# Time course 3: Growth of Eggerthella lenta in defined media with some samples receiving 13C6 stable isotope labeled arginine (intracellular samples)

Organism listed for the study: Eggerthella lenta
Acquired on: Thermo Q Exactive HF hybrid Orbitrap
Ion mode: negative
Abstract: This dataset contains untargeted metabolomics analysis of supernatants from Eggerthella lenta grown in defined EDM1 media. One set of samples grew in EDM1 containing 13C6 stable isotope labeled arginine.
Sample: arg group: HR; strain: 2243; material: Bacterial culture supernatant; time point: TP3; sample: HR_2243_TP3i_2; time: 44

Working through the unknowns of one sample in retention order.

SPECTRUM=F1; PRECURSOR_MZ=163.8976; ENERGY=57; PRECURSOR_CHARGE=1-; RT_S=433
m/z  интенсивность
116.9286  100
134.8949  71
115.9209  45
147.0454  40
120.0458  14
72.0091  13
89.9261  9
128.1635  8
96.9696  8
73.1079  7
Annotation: Reads as inorganic or metal-containing ion. Estimated probability 0.80.

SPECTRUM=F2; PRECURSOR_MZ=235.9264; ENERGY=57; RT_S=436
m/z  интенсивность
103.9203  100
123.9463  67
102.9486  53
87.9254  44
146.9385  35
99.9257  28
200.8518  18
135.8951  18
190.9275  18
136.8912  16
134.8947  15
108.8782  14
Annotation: Reads as inorganic or metal-containing ion. Estimated probability 0.80.

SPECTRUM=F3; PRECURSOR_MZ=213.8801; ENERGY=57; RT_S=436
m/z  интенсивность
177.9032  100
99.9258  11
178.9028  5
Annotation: Reads as inorganic or metal-containing ion. Estimated probability 0.80.

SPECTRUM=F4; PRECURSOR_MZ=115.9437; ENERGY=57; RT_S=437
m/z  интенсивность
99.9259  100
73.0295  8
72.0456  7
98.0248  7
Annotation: Unknown. The spectrum may be mixed.

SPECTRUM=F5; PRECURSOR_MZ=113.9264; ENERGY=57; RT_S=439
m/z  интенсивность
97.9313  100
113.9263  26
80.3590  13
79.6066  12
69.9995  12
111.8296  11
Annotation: Reads as inorganic or metal-containing ion. This scan alone may not settle the call. Estimated probability 0.78.

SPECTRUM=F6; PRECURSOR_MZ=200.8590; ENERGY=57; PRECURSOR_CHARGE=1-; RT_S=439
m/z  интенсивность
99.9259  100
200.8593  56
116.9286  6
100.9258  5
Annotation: Reads as inorganic or metal-containing ion. Estimated probability 0.80.

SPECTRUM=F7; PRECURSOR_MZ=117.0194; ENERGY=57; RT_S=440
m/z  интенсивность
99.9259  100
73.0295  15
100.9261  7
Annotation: The ion is C4H5O4-. The spectrum may be mixed.

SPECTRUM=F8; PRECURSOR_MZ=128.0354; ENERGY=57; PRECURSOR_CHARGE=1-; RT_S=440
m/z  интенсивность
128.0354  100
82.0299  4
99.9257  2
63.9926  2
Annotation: The ion is C5H6NO3-.

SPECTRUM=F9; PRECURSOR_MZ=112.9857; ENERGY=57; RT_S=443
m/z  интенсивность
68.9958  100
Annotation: [M-H]- of C2HF3O2; best candidate, uncertain: Trifluoroacetic acid, O=C(O)C(F)(F)F. Likely class: Carboxylic acids and derivatives. This scan alone may not settle the call. Estimated probability 0.69.
Annotated peaks: 68.9958 = CF3-
Possible structures for C2HF3O2 [M-H]- (probability): Trifluoroacetic acid, O=C(O)C(F)(F)F 0.69 | 2,2-difluoro-2-hydroxyacetyl fluoride, O=C(F)C(O)(F)F 0.03 | something else 0.28

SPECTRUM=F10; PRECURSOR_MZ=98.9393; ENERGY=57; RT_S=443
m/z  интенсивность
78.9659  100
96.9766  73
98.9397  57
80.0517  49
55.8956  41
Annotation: Reads as inorganic or metal-containing ion. Estimated probability 0.65.

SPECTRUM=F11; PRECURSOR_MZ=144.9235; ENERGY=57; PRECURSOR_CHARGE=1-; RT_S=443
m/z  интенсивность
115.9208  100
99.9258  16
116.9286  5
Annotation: Reads as inorganic or metal-containing ion. Estimated probability 0.80.

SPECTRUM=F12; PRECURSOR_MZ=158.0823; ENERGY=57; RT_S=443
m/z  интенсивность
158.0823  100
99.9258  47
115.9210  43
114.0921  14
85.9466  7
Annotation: Reads as inorganic or metal-containing ion. Estimated probability 0.80.

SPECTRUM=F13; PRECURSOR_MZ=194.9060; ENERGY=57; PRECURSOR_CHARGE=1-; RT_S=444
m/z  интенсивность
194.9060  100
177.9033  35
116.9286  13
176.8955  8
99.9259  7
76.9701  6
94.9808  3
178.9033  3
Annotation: Reads as inorganic or metal-containing ion. Estimated probability 0.80.

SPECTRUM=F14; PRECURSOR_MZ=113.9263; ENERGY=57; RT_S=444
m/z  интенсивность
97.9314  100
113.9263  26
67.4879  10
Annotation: Reads as inorganic or metal-containing ion. This scan alone may not settle the call. Estimated probability 0.70.

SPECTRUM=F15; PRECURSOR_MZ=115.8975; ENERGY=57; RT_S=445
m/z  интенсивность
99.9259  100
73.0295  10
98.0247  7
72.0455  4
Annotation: No annotation. The spectrum may be mixed.

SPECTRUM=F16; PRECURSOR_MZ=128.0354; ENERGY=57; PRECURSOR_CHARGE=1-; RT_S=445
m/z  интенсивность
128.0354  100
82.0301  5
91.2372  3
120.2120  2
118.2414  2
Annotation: The ion is C5H6NO3-. This scan alone may not settle the call.

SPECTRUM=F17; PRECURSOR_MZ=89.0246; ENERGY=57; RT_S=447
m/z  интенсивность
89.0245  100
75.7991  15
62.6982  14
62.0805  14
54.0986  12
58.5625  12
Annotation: The ion is C3H5O3-. This scan alone may not settle the call.

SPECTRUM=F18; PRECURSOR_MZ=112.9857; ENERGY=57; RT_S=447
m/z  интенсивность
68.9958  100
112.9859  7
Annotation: [M-H]- of C2HF3O2, probably Trifluoroacetic acid, O=C(O)C(F)(F)F. Likely class: Carboxylic acids and derivatives. Estimated probability 0.73.
Annotated peaks: 68.9958 = CF3- | 112.9859 = C2F3O2- (precursor)
Possible structures for C2HF3O2 [M-H]- (probability): Trifluoroacetic acid, O=C(O)C(F)(F)F 0.73 | 2,2-difluoro-2-hydroxyacetyl fluoride, O=C(F)C(O)(F)F 0.04 | something else 0.23

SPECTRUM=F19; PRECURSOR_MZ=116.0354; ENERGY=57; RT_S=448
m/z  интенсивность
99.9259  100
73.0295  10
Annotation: The ion is C4H6NO3-. Much of the strong signal is not assigned to this ion. The spectrum may be mixed.

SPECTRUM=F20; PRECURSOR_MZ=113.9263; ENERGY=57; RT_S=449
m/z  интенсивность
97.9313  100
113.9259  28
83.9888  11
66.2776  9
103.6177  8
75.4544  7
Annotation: Reads as inorganic or metal-containing ion. This scan alone may not settle the call. Estimated probability 0.78.

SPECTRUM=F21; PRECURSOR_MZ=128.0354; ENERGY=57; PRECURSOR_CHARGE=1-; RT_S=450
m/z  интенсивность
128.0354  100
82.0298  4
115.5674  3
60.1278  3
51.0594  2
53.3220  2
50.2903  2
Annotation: The ion is C5H6NO3-. This scan alone may not settle the call.

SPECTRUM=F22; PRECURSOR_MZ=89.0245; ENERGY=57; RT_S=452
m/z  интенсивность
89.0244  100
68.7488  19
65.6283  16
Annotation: The ion is C3H5O3-. This scan alone may not settle the call.

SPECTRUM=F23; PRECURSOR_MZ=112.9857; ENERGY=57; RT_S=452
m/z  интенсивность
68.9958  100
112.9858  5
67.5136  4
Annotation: [M-H]- of C2HF3O2; best candidate, uncertain: Trifluoroacetic acid, O=C(O)C(F)(F)F. This scan alone may not settle the call. Estimated probability 0.55.
Annotated peaks: 68.9958 = CF3- | 112.9858 = C2F3O2- (precursor)
Possible structures for C2HF3O2 [M-H]- (probability): Trifluoroacetic acid, O=C(O)C(F)(F)F 0.55 | 2,2-difluoro-2-hydroxyacetyl fluoride, O=C(F)C(O)(F)F 0.08 | something else 0.37

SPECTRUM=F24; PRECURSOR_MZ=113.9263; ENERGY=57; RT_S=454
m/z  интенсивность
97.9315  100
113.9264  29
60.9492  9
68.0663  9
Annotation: Reads as inorganic or metal-containing ion. This scan alone may not settle the call. Estimated probability 0.78.

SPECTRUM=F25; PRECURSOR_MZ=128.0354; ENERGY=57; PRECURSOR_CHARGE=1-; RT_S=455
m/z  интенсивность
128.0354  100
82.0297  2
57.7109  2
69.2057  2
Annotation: The ion is C5H6NO3-. This scan alone may not settle the call.
